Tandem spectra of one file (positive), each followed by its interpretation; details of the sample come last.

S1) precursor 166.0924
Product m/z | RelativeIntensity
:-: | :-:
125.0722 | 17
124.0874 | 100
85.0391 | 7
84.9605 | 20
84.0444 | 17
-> Not annotated. RT = 6.8 min

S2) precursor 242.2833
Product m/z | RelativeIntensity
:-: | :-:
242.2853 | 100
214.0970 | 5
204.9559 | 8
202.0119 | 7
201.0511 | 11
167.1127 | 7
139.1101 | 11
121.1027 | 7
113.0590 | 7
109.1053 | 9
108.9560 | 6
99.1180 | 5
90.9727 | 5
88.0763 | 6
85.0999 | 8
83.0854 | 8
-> Best ion formula, uncertain: C16H36N+. This scan alone may not settle the call. RT = 6.9 min

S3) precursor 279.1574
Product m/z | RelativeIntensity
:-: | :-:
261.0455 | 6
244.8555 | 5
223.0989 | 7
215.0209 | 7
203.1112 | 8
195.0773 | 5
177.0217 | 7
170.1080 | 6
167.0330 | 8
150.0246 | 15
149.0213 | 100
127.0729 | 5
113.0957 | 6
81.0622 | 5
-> Composition C16H23O4+; not identified further. This scan alone may not settle the call. Some main peaks are unassigned, so the spectrum may be mixed. RT = 6.1 min

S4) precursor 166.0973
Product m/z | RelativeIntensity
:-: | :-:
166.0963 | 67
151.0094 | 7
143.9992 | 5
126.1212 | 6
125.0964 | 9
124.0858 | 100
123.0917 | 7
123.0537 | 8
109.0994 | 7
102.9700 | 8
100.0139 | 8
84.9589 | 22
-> Mass differences fit C2H2O to 124.0858. Likely formula C8H11N3O ([M+H]+, ion C8H12N3O+). This scan alone may not settle the call. Confidence 0.77. RT = 5.8 min.
Ranked candidates for C8H11N3O [M+H]+: 27% N-(4,6-dimethylpyrimidin-2-yl)acetamide, CC(=O)Nc1nc(C)cc(C)n1 | 73% none of these

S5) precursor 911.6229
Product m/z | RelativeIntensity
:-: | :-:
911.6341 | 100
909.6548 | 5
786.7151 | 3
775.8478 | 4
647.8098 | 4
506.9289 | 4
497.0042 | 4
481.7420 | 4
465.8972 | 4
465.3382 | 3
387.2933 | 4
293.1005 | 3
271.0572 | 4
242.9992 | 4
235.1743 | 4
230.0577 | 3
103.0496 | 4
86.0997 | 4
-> Best ion formula, uncertain: C45H92NaO16+. Another ion of the same compound would help confirm this. RT = 6.2 min

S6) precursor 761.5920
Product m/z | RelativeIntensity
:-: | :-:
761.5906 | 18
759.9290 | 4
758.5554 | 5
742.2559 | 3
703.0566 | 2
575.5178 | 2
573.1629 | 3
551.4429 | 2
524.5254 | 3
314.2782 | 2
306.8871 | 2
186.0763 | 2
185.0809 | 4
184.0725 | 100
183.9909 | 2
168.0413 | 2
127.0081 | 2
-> Likely the lipid PC 34:1 (C42H82NO8P, [M+H]+). What was isolated is the M+1 isotope of that ion. Confidence 0.73. RT = 6.9 min

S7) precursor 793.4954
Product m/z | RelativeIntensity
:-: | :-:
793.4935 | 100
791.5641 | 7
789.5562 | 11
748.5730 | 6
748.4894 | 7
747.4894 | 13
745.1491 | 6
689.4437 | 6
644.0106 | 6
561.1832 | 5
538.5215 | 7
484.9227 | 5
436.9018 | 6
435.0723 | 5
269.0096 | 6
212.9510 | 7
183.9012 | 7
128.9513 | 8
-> Mass differences fit CH2O2 to 747.4894. Best ion formula, uncertain: C42H75NaO10P+. Another ion of the same compound would help confirm this. RT = 6.5 min

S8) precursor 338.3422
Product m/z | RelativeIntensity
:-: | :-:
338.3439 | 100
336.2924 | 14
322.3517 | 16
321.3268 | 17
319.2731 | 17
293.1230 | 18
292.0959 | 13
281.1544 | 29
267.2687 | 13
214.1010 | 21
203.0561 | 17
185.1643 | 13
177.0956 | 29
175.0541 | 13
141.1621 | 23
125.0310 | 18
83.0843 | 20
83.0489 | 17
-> Composition C22H44NO+; not identified further. This scan alone may not settle the call. RT = 7.0 min

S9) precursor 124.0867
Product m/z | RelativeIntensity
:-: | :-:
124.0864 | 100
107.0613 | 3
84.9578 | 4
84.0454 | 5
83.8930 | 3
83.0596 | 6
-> Fragment formulas: 107.0613 C6H7N2+, 83.0596 C4H7N2+. Composition C6H10N3+; not identified further. RT = 6.2 min

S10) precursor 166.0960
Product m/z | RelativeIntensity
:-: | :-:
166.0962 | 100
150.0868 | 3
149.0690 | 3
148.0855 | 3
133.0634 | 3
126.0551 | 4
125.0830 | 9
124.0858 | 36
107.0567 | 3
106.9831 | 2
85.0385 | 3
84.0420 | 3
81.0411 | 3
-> Mass differences fit C2H2O to 124.0858. Low-mass fragments fit 85.0385 C3H5N2O+. Tentative formulas, best first: C6H13N3NaO+ (63% of fragment height). RT = 7.1 min

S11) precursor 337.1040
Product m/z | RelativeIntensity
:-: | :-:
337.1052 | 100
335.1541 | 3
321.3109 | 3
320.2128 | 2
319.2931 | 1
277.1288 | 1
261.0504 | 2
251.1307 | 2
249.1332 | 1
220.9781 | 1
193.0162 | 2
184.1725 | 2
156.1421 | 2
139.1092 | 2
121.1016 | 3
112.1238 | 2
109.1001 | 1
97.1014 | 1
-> Best ion formula, uncertain: C18H18NaO5+. This scan alone may not settle the call. RT = 7.0 min

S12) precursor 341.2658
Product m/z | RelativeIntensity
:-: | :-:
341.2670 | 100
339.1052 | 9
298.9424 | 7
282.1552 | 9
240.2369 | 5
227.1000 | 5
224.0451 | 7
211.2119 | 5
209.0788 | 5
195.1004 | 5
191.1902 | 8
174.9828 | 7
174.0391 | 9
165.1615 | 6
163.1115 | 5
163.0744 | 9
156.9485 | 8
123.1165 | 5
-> Best ion formula, uncertain: C20H37O4+. This scan alone may not settle the call. RT = 6.5 min

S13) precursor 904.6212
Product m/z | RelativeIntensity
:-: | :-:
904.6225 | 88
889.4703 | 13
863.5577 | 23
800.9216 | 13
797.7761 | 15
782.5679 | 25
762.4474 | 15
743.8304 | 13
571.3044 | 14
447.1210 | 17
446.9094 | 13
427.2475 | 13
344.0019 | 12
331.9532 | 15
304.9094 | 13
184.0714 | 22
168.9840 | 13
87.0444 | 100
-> Low-mass fragments fit 87.0444 C4H7O2+. RT = 7.0 min

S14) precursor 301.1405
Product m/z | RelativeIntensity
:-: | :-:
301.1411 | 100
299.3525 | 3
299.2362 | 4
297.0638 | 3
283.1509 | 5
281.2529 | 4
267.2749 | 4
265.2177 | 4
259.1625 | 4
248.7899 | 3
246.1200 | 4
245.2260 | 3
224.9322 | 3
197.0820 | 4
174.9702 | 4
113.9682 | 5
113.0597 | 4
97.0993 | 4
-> Best ion formula, uncertain: C16H22NaO4+. This scan alone may not settle the call. RT = 6.1 min

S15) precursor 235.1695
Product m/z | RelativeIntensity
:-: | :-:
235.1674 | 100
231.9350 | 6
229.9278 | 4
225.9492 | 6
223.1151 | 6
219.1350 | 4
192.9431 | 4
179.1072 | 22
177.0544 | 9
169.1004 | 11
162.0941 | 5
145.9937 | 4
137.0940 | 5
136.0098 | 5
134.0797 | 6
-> Mass differences fit C4H8 to 179.1072. Likely formula C15H22O2 ([M+H]+, ion C15H23O2+). RT = 5.7 min

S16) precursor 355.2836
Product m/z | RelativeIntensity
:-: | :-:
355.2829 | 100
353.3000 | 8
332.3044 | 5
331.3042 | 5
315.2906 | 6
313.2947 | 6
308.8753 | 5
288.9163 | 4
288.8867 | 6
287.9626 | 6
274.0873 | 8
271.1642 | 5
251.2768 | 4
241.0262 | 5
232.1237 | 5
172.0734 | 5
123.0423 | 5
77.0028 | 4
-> Composition C21H39O4+; not identified further. This scan alone may not settle the call. RT = 6.6 min

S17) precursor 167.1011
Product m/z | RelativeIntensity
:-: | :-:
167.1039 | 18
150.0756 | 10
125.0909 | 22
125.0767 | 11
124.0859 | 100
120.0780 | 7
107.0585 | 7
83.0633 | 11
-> Mass differences fit NH3 to 150.0756. Likely formula C8H11N3O ([M+H]+, ion C8H12N3O+). What was isolated is the M+1 isotope of that ion. Confidence 0.92. RT = 7.0 min

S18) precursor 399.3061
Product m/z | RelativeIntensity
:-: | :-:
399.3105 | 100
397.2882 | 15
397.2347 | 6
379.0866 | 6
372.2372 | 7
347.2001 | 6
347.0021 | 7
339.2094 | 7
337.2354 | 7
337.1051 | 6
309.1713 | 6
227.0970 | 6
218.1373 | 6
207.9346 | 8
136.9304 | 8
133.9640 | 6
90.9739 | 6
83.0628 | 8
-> Best ion formula, uncertain: C21H44NaO5+. Another ion of the same compound would help confirm this. RT = 6.5 min

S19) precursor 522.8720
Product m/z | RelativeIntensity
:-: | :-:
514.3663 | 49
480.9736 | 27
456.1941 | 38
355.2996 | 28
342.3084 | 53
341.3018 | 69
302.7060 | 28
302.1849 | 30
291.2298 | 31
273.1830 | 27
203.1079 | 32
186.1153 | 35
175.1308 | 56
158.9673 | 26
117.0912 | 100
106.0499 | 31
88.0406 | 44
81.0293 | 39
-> Low-mass fragments fit 106.0499 C3H8NO3+, 88.0406 C3H6NO2+. RT = 6.7 min

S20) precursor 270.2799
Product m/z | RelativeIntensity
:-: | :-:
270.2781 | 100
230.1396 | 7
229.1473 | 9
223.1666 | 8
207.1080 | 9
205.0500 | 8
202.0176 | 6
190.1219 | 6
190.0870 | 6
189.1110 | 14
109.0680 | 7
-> Best ion formula, uncertain: C17H36NO+. This scan alone may not settle the call. RT = 7.2 min

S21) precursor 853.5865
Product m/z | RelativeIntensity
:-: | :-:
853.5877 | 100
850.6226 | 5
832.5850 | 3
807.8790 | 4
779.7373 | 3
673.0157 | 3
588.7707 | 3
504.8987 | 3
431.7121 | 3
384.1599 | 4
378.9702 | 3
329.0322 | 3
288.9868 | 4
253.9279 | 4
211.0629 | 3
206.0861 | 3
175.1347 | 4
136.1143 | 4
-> Composition C42H86NaO15+; not identified further. Another ion of the same compound would help confirm this. RT = 5.9 min

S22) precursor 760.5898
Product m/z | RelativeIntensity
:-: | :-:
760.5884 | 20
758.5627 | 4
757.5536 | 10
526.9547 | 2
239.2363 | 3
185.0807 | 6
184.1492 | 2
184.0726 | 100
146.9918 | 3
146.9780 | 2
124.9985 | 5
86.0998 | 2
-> Likely formula C42H82NO8P ([M+H]+, ion C42H83NO8P+). Likely class: Glycerophospholipids. Confidence 0.92. RT = 7.0 min

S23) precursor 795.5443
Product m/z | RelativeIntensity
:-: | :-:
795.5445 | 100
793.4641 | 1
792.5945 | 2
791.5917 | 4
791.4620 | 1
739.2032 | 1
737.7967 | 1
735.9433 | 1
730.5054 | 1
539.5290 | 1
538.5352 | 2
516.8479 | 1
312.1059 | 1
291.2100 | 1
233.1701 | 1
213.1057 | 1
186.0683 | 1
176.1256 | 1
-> Best ion formula, uncertain: C39H80NaO14+. Another ion of the same compound would help confirm this. RT = 5.7 min

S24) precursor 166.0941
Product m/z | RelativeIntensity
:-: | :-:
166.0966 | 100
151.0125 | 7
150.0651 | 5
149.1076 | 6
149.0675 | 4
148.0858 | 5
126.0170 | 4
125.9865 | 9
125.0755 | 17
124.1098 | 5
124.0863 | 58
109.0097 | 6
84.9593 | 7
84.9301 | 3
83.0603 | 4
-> Low-mass fragments fit 83.0603 C4H7N2+. Tentative formulas, best first: C6H13N3NaO+ (41% of fragment height). RT = 6.8 min

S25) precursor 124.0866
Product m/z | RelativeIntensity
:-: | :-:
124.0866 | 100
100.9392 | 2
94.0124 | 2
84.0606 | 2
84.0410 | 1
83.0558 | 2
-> Composition C6H10N3+; not identified further. This scan alone may not settle the call. RT = 6.6 min

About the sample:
Acquired on: impact
Run type: blank
Method: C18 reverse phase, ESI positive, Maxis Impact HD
Dataset: Malawi Legume Study
